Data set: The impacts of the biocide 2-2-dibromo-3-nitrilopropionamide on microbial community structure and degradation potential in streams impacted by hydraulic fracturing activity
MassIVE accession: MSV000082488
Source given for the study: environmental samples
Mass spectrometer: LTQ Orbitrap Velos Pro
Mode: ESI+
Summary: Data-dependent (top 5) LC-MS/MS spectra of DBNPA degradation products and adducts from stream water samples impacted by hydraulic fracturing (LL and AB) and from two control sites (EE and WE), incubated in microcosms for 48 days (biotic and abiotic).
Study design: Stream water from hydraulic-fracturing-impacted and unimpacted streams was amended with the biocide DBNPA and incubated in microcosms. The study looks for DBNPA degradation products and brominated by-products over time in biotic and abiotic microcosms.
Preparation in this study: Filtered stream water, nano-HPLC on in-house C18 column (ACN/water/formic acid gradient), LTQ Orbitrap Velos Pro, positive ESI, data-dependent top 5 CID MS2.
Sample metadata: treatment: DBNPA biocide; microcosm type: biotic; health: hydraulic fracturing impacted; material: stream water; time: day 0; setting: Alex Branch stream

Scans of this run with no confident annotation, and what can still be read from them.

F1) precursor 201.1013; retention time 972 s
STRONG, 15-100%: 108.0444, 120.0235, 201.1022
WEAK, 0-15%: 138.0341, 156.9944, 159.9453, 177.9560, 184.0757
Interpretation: Best ion formula, uncertain: C12H13N2O+. The call may need more than this one scan.

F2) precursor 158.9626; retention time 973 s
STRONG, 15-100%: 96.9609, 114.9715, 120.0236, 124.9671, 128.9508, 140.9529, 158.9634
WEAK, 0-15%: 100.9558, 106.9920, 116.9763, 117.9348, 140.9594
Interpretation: Likely inorganic or metal-containing ion. Estimated probability 0.80.

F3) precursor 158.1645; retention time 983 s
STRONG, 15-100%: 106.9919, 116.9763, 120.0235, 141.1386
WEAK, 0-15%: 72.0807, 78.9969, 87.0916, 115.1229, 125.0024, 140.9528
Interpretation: Best ion formula, uncertain: C8H20N3+. Some main peaks are unassigned, so the spectrum may be mixed.

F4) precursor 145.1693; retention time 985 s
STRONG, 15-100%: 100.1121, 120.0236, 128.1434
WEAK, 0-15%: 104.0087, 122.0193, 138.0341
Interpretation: Likely formula C8H20N2 ([M+H]+, ion C8H21N2+). Estimated probability 0.91.
Peak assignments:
m/z 100.1121 C6H14N+ loss of C2H7N
m/z 128.1434 C8H18N+ loss of NH3

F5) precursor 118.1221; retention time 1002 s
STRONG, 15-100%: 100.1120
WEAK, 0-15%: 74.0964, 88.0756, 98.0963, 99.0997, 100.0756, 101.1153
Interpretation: Tentatively N,N-Diethylethanolamine, CCN(CC)CCO (C6H15NO, [M+H]+). Estimated probability 0.58.
Peak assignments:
m/z 100.1120 C6H14N+ loss of H2O
Possible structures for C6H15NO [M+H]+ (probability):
N,N-Diethylethanolamine, CCN(CC)CCO 0.58
other 0.42

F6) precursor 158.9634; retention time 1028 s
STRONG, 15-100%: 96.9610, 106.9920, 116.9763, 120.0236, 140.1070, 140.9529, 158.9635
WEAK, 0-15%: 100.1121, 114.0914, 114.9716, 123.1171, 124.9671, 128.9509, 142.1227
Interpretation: Precursor loses H2O to 140.9529.

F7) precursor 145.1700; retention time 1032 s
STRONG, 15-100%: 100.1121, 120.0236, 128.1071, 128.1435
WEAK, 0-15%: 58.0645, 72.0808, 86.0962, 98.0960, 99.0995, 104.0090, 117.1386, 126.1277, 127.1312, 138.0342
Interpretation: Likely formula C8H20N2 ([M+H]+, ion C8H21N2+). Estimated probability 0.89.
Peak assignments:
m/z 72.0808 C4H10N+ loss of C4H11N
m/z 100.1121 C6H14N+ loss of C2H7N
m/z 117.1386 C6H17N2+ loss of C2H4
m/z 128.1435 C8H18N+ loss of NH3

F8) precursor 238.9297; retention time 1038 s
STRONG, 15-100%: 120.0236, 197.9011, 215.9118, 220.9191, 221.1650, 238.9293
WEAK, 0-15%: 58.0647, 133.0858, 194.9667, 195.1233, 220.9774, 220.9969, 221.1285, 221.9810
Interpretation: Likely inorganic or metal-containing ion. Estimated probability 0.80.

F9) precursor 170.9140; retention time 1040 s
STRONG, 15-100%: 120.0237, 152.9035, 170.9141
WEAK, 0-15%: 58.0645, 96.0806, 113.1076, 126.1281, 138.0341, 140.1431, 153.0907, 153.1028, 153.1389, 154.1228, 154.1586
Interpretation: Precursor loses H2O to 152.9035.

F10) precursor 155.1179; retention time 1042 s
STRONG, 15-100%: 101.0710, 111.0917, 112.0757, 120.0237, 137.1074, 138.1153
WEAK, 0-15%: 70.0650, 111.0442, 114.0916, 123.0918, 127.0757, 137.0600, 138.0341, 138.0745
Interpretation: Likely formula C8H14N2O ([M+H]+, ion C8H15N2O+). Estimated probability 0.74.
Peak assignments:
m/z 70.0650 C4H8N+ loss of C4H7NO
m/z 101.0710 C4H9N2O+ loss of C4H6
m/z 111.0917 C6H11N2+ loss of C2H4O
m/z 112.0757 C6H10NO+ loss of C2H5N
m/z 114.0916 C6H12NO+ loss of C2H3N
m/z 123.0918 C7H11N2+ loss of CH4O
m/z 137.1074 C8H13N2+ loss of H2O

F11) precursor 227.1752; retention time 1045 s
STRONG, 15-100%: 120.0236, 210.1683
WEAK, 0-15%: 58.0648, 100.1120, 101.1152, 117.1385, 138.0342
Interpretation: Best ion formula, uncertain: C12H23N2O2+. This ion alone may not settle the call. Some main peaks are unassigned, so the spectrum may be mixed.

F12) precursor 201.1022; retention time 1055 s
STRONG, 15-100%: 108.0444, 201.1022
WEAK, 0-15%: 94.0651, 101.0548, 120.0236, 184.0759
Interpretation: Tentatively 4,4`-Oxydianiline, Nc1ccc(Oc2ccc(N)cc2)cc1 or a related isomer (C12H12N2O, [M+H]+). Estimated probability 0.63.
Peak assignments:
m/z 108.0444 C6H6NO+ loss of C6H7N
m/z 184.0759 C12H10NO+ loss of NH3
m/z 201.1022 C12H13N2O+ (precursor)
Possible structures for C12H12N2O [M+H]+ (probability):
4,4`-Oxydianiline, Nc1ccc(Oc2ccc(N)cc2)cc1 0.30
other 0.70

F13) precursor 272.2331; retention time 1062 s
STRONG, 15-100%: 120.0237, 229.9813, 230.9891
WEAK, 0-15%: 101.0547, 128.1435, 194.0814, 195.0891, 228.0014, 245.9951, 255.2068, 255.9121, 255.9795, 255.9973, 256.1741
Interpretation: Best ion formula, uncertain: C14H30N3O2+. A better scan would help confirm this. Some main peaks are unassigned, so the spectrum may be mixed.

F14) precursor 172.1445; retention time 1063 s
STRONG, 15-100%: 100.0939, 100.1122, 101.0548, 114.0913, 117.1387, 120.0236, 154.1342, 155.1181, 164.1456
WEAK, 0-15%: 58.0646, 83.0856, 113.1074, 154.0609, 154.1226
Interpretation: Likely formula C8H17N3O ([M+H]+, ion C8H18N3O+). Estimated probability 0.77.
Peak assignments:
m/z 58.0646 C3H8N+ loss of C5H10N2O
m/z 83.0856 C6H11+ loss of C2H7N3O
m/z 100.1122 C6H14N+ loss of C2H4N2O
m/z 113.1074 C6H13N2+ loss of C2H5NO
m/z 114.0913 C6H12NO+ loss of C2H6N2
m/z 117.1387 C6H17N2+ loss of C2HNO
m/z 154.1342 C8H16N3+ loss of H2O
m/z 155.1181 C8H15N2O+ loss of NH3
Possible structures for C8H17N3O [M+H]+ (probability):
CC(=N)NCCCCNC(C)=O (in silico) 0.10
other 0.90

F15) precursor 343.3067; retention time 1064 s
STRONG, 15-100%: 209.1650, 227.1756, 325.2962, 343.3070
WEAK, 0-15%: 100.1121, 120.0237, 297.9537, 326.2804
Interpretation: Ion formula C18H39N4O2+; adduct and structure open.
